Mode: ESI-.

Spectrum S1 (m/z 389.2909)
59.0136	100	C2H3O2-
What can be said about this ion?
Composition C21H41O6-; not identified further. A better scan would help confirm this. Estimated probability 0.95. RT = 1.1 min CE 35.

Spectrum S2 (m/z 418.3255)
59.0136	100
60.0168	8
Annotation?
Composition C23H45O6-; not identified further. What was isolated is the M+1 isotope of that ion. Estimated probability 0.96. RT = 1.1 min CE 35.

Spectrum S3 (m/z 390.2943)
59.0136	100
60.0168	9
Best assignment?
Composition C21H41O6-; not identified further. What was isolated is the M+1 isotope of that ion. Estimated probability 0.95. RT = 1.1 min CE 35.

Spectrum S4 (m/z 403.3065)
59.0135	100	C2H3O2-
Which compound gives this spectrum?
Tentative composition C22H43O6-. A better scan would help confirm this. Estimated probability 0.84. RT = 1.1 min CE 35.

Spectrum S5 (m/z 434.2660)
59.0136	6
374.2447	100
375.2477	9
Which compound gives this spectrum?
Ion C23H36N3O5-, likely [M+CH3COO]- of C21H33N3O3; structure open. RT = 1.1 min CE 35.

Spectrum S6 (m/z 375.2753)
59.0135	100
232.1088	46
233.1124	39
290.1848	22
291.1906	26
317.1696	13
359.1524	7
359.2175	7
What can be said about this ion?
Tentative composition C20H39O6-. A better scan would help confirm this. RT = 1.1 min CE 35.

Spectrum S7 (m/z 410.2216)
59.0134	19	C2H3O2-
80.9164	13
148.1329	6	C7H18NO2-
148.9393	7
159.8570	6
170.2088	5
374.2440	100	C21H32N3O3- (loss of HCl)
375.2469	13
Best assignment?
[M+Cl]- of C21H33N3O3; best candidate, uncertain: CC(C)(C)C(=O)Nc1cc(NC(=O)C(C)(C)C)cc(NC(=O)C(C)(C)C)c1. Class: Benzene and substituted derivatives. This ion alone may not settle the call. Estimated probability 0.59. RT = 1.1 min CE 35.

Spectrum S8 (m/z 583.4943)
253.2170	100	C16H29O2-
254.2203	5
Annotation?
Ion C35H67O6-, likely [M+HCOO]- of C34H66O4; structure open. This ion alone may not settle the call. Estimated probability 0.77. RT = 1.1 min CE 35.

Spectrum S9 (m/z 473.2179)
59.0136	100	C2H3O2-
What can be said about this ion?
Tentative composition C26H33O8-. A better scan would help confirm this. Estimated probability 0.88. RT = 1.1 min CE 35.

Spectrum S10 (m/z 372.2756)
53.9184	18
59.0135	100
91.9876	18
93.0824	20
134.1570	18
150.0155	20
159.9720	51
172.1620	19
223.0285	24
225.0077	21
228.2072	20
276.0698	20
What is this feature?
Tentative composition C20H38NO5-. Some main peaks are unassigned, so the spectrum may be mixed. RT = 1.1 min CE 35.

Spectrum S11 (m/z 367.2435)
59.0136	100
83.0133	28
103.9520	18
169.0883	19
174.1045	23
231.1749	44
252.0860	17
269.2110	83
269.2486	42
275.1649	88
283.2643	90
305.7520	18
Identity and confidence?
No formula scored well. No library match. RT = 1.1 min CE 35.

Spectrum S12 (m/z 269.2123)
59.0135	100	C2H3O2-
72.9927	6	C2HO3- (loss of C14H28)
269.2119	24	C16H29O3- precursor
Best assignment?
Ion C16H29O3-, likely [M-H]- of C16H30O3; structure open. Estimated probability 0.74. RT = 1.1 min CE 35.

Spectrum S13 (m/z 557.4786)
227.2013	100	C14H27O2-
228.2046	5
Which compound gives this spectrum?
Tentative composition C33H65O6-. This ion alone may not settle the call. Estimated probability 0.83. RT = 1.1 min CE 35.

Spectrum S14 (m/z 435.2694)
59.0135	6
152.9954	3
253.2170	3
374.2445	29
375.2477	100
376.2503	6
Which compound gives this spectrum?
Tentative composition C23H36N3O5-. What was isolated is the M+1 isotope of that ion. RT = 1.1 min CE 35.

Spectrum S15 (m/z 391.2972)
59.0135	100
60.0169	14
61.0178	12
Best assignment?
Composition C21H41O6-; not identified further. What was isolated is the M+2 isotope of that ion. Estimated probability 0.93. RT = 1.1 min CE 35.

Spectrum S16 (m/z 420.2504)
59.0135	11	C2H3O2-
374.2444	100	C21H32N3O3- (loss of CH2O2)
375.2475	9
What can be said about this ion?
Tentative composition C22H34N3O5-. Class: Benzene and substituted derivatives. This ion alone may not settle the call. Estimated probability 0.88. RT = 1.1 min CE 35.

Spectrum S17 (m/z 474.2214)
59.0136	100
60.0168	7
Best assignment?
Tentative composition C26H33O8-. What was isolated is the M+1 isotope of that ion. Estimated probability 0.88. RT = 1.1 min CE 35.

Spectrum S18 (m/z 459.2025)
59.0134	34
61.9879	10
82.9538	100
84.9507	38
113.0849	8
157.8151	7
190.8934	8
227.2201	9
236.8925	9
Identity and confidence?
Composition C25H31O8-; not identified further. A better scan would help confirm this. Some main peaks are unassigned, so the spectrum may be mixed. RT = 1.1 min CE 35.

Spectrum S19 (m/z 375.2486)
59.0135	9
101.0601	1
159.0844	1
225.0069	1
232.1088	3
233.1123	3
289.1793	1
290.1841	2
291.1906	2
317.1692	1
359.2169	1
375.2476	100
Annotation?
[M-H]- of C21H33N3O3; best candidate, uncertain: CC(C)(C)C(=O)Nc1cc(NC(=O)C(C)(C)C)cc(NC(=O)C(C)(C)C)c1. Class: Benzene and substituted derivatives. What was isolated is the M+1 isotope of that ion. Estimated probability 0.59. The spectrum may be mixed. RT = 1.1 min CE 35.

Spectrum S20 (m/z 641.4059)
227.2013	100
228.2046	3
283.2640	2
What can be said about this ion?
Tentative formulas, best first: C38H57O8- (82% of fragment height). The first would be C38H58O8 as [M-H]-. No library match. RT = 1.1 min CE 35.

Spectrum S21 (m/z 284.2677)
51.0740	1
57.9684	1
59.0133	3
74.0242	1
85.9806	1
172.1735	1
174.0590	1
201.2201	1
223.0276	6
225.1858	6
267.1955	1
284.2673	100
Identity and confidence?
Tentative composition C18H35O2-. What was isolated is the M+1 isotope of that ion. RT = 1.1 min CE 35.

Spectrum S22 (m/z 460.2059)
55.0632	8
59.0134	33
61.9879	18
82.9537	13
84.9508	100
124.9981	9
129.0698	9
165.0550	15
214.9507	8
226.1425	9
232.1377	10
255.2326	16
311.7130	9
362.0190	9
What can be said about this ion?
Composition C25H31O8-; not identified further. What was isolated is the M+1 isotope of that ion. RT = 1.1 min CE 35.

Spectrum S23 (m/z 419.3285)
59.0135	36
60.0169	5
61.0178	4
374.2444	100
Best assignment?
Tentative composition C23H45O6-. What was isolated is the M+2 isotope of that ion. RT = 1.1 min CE 35.

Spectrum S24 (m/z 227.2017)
59.0135	2	C2H3O2- (loss of C12H24)
103.0693	1
145.8635	1
209.1903	1	C14H25O- (loss of H2O)
227.2012	100	C14H27O2- precursor
Which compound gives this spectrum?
Ion C14H27O2-, likely [M-H]- of C14H28O2; structure open. Estimated probability 0.86. RT = 1.1 min CE 35.
Candidates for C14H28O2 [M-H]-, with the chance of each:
- Dodecyl acetate, CCCCCCCCCCCCOC(C)=O: 0.25
- dodecan-6-yl acetate, CCCCCCC(CCCCC)OC(C)=O: 0.03
- not listed: 0.72

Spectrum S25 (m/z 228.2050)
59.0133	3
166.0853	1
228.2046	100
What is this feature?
Ion C14H27O2-, likely [M-H]- of C14H28O2; structure open. What was isolated is the M+1 isotope of that ion. Estimated probability 0.80. RT = 1.1 min CE 35.

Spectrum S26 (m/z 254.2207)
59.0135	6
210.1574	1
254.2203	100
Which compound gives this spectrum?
Composition C16H29O2-; not identified further. What was isolated is the M+1 isotope of that ion. Estimated probability 0.97. RT = 1.2 min CE 35.

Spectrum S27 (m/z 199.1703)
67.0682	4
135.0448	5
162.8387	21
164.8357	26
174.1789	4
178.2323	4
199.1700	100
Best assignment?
Tentative composition C12H23O2-. RT = 1.2 min CE 35.

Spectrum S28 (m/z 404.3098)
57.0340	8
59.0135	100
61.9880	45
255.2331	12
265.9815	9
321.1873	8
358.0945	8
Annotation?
Tentative composition C22H43O6-. What was isolated is the M+1 isotope of that ion. Estimated probability 0.85. RT = 1.2 min CE 35.

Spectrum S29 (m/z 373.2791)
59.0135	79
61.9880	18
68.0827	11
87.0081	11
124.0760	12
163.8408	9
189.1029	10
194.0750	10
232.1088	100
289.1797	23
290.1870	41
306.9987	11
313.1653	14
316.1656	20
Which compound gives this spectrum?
Composition C20H38NO5-; not identified further. What was isolated is the M+1 isotope of that ion. RT = 1.2 min CE 35.

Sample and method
Source: Vibrio cholerae
Acquired on: Thermo Fusion Orbitrap
This injection: method: hilic neg; material: bacterial cells; strain: N16961 background; factor: mutanat; sample source: Bacterial origin
Data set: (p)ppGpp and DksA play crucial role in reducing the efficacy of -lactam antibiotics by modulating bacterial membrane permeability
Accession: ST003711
